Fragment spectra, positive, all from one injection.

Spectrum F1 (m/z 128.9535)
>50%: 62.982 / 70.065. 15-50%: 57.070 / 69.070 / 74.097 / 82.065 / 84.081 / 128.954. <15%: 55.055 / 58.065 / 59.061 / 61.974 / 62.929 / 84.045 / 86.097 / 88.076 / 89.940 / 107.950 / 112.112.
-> No confident match or formula. It comes off at 310 s.

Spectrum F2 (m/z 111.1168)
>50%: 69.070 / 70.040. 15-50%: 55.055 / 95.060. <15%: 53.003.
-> The ion is C8H15+. Some main peaks are unassigned, so the spectrum may be mixed. It comes off at 302 s.

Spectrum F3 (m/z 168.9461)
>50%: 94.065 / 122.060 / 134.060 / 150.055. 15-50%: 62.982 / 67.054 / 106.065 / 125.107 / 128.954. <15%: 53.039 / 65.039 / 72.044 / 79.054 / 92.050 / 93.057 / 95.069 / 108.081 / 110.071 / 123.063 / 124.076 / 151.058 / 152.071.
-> No annotation. It comes off at 305 s.

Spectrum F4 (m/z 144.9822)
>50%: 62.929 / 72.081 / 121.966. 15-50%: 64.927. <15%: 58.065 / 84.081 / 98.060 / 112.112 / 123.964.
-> Unassigned. It comes off at 306 s.

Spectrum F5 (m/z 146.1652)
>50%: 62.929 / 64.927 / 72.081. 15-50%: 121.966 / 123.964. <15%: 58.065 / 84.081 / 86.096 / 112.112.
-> The ion is C7H20N3+. Some main peaks are unassigned, so the spectrum may be mixed. It comes off at 301 s.

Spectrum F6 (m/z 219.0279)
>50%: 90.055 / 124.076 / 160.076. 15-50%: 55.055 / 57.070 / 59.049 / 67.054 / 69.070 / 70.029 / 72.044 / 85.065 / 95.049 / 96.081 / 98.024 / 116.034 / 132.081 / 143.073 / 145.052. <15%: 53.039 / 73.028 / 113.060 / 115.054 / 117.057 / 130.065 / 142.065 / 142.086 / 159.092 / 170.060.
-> Small ions: 116.034 C4H6NO3+, 115.054 C9H7+, 98.024 C4H4NO2+, 95.049 C6H7O+, 90.055 C3H8NO2+, 73.028 C3H5O2+, 72.044 C3H6NO+, 70.029 C3H4NO+, 67.054 C5H7+, 59.049 C3H7O+, 53.039 C4H5+. It comes off at 308 s.

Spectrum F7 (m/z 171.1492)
>50%: 125.107 [C7H13N2+ (loss of C2H6O)]. 15-50%: 72.044 [C3H6NO+ (loss of C6H13N)]. <15%: 55.055 [C4H7+ (loss of C5H12N2O)] / 57.058 / 83.086 [C6H11+ (loss of C3H8N2O)] / 84.081 [C5H10N+ (loss of C4H9NO)] / 108.081 [C7H10N+ (loss of C2H9NO)] / 126.111 / 134.060.
-> Likely formula C9H18N2O ([M+H]+, ion C9H19N2O+). It comes off at 307 s.

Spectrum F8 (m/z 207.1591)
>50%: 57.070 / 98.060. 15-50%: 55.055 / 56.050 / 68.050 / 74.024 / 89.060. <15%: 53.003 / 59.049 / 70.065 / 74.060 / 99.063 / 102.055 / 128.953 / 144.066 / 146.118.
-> Tentative composition C10H23O4+. Some main peaks are unassigned, so the spectrum may be mixed. It comes off at 293 s.

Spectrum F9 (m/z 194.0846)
>50%: 59.049 [C3H7O+ (loss of C4H9NO2S)] / 98.096 [C6H12N+ (loss of CH4O3S)]. 15-50%: 56.050 [C3H6N+ (loss of C4H10O3S)] / 70.065 [C4H8N+ (loss of C3H8O3S)] / 72.081 [C4H10N+ (loss of C3H6O3S)] / 99.100. <15%: 55.055 [C4H7+ (loss of C3H9NO3S)] / 58.065 [C3H8N+ (loss of C4H8O3S)] / 60.053 / 69.070 [C5H9+ (loss of C2H7NO3S)] / 71.073 / 79.054 [C6H7+ (loss of CH9NO3S)] / 81.070 [C6H9+ (loss of CH7NO3S)] / 91.054 [C7H7+ (loss of H9NO3S)] / 96.081 [C6H10N+ (loss of CH6O3S)] / 98.060 [C5H8NO+ (loss of C2H8O2S)] / 114.091 [C6H12NO+ (loss of CH4O2S)] / 116.107 [C6H14NO+ (loss of CH2O2S)] / 156.138 / 174.149.
-> Likely formula C7H15NO3S ([M+H]+, ion C7H16NO3S+). It comes off at 308 s.

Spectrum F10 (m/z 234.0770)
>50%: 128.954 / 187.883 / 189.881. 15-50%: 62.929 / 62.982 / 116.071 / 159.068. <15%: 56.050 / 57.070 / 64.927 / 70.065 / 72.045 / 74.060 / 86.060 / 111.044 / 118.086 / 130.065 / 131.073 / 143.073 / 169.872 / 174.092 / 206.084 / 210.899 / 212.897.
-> The ion is C7H17NNaO4S+. This ion alone may not settle the call. Some main peaks are unassigned, so the spectrum may be mixed. It comes off at 301 s.

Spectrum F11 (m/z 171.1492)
>50%: 125.107 [C7H13N2+ (loss of C2H6O)]. 15-50%: 72.045 [C3H6NO+ (loss of C6H13N)]. <15%: 55.055 [C4H7+ (loss of C5H12N2O)] / 67.054 [C5H7+ (loss of C4H12N2O)] / 83.086 [C6H11+ (loss of C3H8N2O)] / 84.081 [C5H10N+ (loss of C4H9NO)] / 108.081 [C7H10N+ (loss of C2H9NO)] / 126.111 / 134.060.
-> Likely formula C9H18N2O ([M+H]+, ion C9H19N2O+). It comes off at 295 s.

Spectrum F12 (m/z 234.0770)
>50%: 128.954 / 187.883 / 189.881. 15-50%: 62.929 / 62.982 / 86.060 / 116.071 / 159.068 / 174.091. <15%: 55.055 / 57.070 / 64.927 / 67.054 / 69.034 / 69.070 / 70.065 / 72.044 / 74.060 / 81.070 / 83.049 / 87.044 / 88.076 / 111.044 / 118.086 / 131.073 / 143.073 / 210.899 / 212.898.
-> The ion is C7H17NNaO4S+. This ion alone may not settle the call. Some main peaks are unassigned, so the spectrum may be mixed. It comes off at 289 s.

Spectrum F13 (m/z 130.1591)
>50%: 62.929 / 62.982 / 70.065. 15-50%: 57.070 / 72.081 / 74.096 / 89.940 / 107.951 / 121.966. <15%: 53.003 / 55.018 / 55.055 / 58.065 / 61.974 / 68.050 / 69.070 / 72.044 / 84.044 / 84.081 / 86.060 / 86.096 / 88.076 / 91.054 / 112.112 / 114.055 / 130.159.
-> Tentative composition C8H20N+. Some main peaks are unassigned, so the spectrum may be mixed. It comes off at 309 s.

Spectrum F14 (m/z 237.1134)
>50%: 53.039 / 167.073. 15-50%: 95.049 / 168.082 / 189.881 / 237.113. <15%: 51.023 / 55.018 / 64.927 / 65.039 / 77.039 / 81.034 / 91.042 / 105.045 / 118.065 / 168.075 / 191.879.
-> Ranked ion formulas (unconfirmed): C14H13N4+, score 0.82. Top candidate: [M+H]+ of C14H12N4. If C14H13N4+: main product ions: 168.082 C12H10N+, 118.065 C8H8N+, 105.045 C6H5N2+, 77.039 C6H5+, 65.039 C5H5+, 53.039 C4H5+, 51.023 C4H3+. It comes off at 291 s.

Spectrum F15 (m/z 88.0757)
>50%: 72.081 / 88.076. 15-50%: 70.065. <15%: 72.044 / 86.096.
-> Likely formula C4H9NO ([M+H]+, ion C4H10NO+). It comes off at 303 s.

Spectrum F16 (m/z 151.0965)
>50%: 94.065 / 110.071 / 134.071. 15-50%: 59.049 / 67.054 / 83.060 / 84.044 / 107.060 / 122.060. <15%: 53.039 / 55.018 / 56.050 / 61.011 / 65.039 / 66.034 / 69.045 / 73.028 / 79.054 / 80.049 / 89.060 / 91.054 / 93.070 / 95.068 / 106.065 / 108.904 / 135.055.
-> Tentative composition C6H15O4+. This spectrum alone may not be enough to confirm it. Some main peaks are unassigned, so the spectrum may be mixed. It comes off at 309 s.

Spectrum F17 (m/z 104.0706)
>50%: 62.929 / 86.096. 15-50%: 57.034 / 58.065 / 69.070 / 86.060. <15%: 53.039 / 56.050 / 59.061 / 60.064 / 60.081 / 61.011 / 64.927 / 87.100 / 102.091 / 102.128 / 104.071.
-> Likely formula C4H9NO2 ([M+H]+, ion C4H10NO2+). Some main peaks are unassigned, so the spectrum may be mixed. It comes off at 311 s.

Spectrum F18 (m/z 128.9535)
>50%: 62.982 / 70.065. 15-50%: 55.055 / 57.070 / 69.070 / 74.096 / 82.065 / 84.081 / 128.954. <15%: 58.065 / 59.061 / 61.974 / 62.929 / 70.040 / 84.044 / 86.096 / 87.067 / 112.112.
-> No confident match or formula. It comes off at 299 s.

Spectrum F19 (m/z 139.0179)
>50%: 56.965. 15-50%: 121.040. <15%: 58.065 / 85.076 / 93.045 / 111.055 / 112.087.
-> Not annotated. It comes off at 303 s.

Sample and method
Organism or sample type: Escherichia coli
Mass spectrometer: Exactive (Thermo Scientific)
Study: MetaboLights MTBLS464 - GNPS Untargeted Metabolomics To Ascertain Antibiotic Modes of Action
